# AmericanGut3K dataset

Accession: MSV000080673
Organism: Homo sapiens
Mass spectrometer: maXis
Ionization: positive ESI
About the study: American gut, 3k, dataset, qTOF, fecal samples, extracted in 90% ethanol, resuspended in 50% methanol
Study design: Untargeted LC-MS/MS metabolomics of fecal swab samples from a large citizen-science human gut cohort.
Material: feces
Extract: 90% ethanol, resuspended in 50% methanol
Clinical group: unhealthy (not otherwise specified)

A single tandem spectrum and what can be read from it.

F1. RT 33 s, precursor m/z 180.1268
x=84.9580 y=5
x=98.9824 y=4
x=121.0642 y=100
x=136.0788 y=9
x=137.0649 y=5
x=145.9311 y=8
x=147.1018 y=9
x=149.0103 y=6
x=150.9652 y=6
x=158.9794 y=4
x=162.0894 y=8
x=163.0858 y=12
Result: Small ions: 121.0642 C8H9O+.
